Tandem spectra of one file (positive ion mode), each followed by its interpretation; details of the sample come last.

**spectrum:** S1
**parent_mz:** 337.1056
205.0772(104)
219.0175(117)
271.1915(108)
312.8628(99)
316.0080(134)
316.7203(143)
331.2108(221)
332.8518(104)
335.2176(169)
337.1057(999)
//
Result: Best ion formula, uncertain: C18H18NaO5+. This scan alone may not settle the call. Some main peaks are unassigned, so the spectrum may be mixed. Eluted at 4.4 min.

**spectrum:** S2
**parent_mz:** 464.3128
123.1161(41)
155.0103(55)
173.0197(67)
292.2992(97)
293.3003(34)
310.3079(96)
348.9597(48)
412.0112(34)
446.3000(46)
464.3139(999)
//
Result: The ion is C23H47NO6P+. This scan alone may not settle the call. Eluted at 4.5 min.

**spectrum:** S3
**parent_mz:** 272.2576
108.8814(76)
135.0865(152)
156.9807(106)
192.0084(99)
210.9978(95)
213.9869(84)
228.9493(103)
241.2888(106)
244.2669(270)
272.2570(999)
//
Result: Best ion formula, uncertain: C16H34NO2+. This scan alone may not settle the call. Eluted at 4.6 min.

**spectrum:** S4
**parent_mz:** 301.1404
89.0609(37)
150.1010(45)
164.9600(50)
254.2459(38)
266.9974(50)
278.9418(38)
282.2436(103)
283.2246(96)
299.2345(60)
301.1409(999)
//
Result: The ion is C16H22NaO4+. Another ion of the same compound would help confirm this. Eluted at 4.7 min.

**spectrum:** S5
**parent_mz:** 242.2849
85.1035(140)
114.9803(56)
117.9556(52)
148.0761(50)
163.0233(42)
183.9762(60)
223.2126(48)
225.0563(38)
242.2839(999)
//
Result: Best ion formula, uncertain: C16H36N+. Eluted at 4.7 min.

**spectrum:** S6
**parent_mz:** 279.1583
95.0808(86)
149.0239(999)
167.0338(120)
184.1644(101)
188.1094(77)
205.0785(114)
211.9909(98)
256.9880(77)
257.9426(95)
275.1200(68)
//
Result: C16H23O4+; most likely C16H22O4 as [M+H]+. No structure assigned. Likely class: Benzene and substituted derivatives. Eluted at 4.7 min.
Annotated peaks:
167.0338 = C8H7O4+
149.0239 = C8H5O3+

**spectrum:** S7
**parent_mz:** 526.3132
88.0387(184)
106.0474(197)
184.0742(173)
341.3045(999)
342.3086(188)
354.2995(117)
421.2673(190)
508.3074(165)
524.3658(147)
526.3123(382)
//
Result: Tentatively the lipid LPS 18:0 (C24H48NO9P, [M+H]+). Eluted at 5.0 min.
Annotated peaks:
526.3123 = C24H49NO9P+ precursor
421.2673 = C21H42O6P+
354.2995 = C21H40NO3+
341.3045 = C21H41O3+
184.0742 = C12H10NO+
88.0387 = C3H6NO2+

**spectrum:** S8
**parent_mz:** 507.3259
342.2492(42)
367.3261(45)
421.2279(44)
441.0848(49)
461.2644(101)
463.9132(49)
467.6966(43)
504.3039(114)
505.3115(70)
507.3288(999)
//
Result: Best ion formula, uncertain: C27H48NaO7+. Another ion of the same compound would help confirm this. Eluted at 5.0 min.

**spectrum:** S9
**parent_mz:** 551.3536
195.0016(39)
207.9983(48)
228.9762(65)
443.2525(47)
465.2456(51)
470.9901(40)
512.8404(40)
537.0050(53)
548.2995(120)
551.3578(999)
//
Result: Best ion formula, uncertain: C29H52NaO8+. Another ion of the same compound would help confirm this. Eluted at 5.0 min.

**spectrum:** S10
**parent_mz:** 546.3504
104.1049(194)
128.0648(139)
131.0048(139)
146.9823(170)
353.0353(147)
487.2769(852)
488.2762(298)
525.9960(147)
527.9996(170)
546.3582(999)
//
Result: Precursor loses C3H9N to 487.2769. Tentative formulas, best first: C26H54NNaO7P+ (score 0.12, explains 46%). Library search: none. Eluted at 5.1 min.

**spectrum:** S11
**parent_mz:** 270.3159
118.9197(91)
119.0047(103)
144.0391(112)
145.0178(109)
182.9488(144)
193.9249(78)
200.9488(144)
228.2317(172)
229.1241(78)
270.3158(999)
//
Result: Best ion formula, uncertain: C18H40N+. Eluted at 5.3 min.

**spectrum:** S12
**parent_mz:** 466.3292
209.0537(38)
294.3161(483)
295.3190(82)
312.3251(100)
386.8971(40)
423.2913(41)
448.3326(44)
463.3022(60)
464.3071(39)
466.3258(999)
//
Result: Tentatively the lipid LPE O-18:1 (C23H48NO6P, [M+H]+). Eluted at 5.3 min.
Annotated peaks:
466.3258 = C23H49NO6P+ precursor
312.3251 = C20H42NO+
294.3161 = C20H40N+

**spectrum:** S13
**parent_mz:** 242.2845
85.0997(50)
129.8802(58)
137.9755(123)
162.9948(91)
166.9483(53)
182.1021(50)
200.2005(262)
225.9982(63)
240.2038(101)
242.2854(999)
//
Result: Best ion formula, uncertain: C16H36N+. Eluted at 5.3 min.

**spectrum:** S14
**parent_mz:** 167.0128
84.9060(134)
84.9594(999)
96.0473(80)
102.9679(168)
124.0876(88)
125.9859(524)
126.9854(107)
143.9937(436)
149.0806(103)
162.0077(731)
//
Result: Likely inorganic or metal-containing ion. Eluted at 5.5 min.

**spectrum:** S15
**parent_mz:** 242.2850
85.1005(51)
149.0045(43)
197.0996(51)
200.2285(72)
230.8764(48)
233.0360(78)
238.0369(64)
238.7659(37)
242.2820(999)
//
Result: Best ion formula, uncertain: C16H36N+. Eluted at 5.8 min.

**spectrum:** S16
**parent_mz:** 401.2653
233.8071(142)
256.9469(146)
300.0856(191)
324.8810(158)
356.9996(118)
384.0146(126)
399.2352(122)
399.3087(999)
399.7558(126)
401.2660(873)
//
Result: Best ion formula, uncertain: C23H38NaO4+. Another ion of the same compound would help confirm this. Some main peaks are unassigned, so the spectrum may be mixed. Eluted at 5.8 min.

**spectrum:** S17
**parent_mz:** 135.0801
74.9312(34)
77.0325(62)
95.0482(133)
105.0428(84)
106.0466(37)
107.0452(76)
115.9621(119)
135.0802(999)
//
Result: Best ion formula, uncertain: C9H11O+. Eluted at 5.9 min.

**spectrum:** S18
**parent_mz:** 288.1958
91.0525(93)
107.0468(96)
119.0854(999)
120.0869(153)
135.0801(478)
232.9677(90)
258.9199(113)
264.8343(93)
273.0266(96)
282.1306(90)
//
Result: C18H26NO2+; most likely C18H22O2 as [M+NH4]+. No structure assigned. Likely class: Benzene and substituted derivatives. This scan alone may not settle the call. Eluted at 5.9 min.
Annotated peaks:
135.0801 = C9H11O+
119.0854 = C9H11+

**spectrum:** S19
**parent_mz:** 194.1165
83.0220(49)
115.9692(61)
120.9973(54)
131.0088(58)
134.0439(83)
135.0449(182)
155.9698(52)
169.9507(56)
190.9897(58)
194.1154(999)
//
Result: Best ion formula, uncertain: C11H16NO2+. This scan alone may not settle the call. Eluted at 6.0 min.

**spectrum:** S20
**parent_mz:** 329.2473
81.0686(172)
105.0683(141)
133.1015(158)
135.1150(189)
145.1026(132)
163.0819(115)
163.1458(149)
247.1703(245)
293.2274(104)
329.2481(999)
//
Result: Best ion formula, uncertain: C22H33O2+. Eluted at 6.5 min.

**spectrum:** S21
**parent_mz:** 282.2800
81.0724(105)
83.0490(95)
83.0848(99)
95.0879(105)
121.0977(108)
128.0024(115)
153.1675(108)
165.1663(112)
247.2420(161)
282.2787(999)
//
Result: C18H36NO+; most likely C18H35NO as [M+H]+. No structure assigned. Eluted at 6.5 min.

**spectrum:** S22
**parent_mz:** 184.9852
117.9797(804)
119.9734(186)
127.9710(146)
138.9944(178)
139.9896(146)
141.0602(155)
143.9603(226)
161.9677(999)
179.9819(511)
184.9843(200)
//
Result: Likely inorganic or metal-containing ion. Eluted at 7.1 min.

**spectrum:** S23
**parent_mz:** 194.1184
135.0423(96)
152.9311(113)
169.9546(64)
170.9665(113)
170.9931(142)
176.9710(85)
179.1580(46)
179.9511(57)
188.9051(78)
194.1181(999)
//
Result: Best ion formula, uncertain: C11H16NO2+. This scan alone may not settle the call. Eluted at 7.1 min.

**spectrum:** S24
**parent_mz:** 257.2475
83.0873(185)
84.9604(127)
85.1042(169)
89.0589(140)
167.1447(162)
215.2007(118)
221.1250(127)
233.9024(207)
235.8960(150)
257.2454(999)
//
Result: Best ion formula, uncertain: C16H33O2+. Some main peaks are unassigned, so the spectrum may be mixed. Eluted at 7.4 min.

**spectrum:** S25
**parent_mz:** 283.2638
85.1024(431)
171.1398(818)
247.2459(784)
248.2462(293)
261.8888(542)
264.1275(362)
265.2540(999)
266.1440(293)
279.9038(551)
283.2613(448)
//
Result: The ion is C18H35O2+. Some main peaks are unassigned, so the spectrum may be mixed. Eluted at 7.7 min.

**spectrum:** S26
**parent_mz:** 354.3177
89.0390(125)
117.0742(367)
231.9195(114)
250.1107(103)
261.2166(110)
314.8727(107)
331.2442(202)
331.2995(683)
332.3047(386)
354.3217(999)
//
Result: No confident formula. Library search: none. Eluted at 7.7 min.

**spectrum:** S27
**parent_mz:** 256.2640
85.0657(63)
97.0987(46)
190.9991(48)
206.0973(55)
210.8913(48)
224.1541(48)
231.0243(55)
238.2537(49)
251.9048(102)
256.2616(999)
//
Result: Best ion formula, uncertain: C16H34NO+. Eluted at 7.8 min.

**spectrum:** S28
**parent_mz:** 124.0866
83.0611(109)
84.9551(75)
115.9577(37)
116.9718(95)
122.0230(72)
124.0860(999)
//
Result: Best ion formula, uncertain: C6H10N3+. Eluted at 8.0 min.

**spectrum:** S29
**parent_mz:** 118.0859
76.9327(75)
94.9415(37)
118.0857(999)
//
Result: Best ion formula, uncertain: C5H12NO2+. This scan alone may not settle the call. Eluted at 8.0 min.

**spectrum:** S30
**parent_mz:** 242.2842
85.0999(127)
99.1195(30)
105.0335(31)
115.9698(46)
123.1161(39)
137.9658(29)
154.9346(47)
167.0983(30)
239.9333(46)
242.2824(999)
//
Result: The ion is C16H36N+. Eluted at 8.1 min.

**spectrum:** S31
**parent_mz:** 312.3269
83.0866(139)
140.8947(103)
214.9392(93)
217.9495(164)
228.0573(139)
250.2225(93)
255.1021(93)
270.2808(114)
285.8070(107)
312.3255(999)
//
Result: Best ion formula, uncertain: C20H42NO+. This scan alone may not settle the call. Eluted at 8.3 min.

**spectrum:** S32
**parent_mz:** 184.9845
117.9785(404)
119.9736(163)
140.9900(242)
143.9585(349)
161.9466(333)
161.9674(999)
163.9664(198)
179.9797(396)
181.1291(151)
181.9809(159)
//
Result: Likely inorganic or metal-containing ion. Eluted at 8.4 min.

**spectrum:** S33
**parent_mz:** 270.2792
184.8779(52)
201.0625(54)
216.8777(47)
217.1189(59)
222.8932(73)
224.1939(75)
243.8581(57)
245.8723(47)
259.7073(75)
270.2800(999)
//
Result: Best ion formula, uncertain: C17H36NO+. This scan alone may not settle the call. Eluted at 8.5 min.

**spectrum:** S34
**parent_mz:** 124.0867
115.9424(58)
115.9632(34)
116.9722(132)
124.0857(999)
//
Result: Best ion formula, uncertain: C6H10N3+. Eluted at 8.5 min.

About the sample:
Organism: Mus musculus
Acquired on: Bruker impact HD (Q-TOF)
Time: embryonic day 17.5
Study: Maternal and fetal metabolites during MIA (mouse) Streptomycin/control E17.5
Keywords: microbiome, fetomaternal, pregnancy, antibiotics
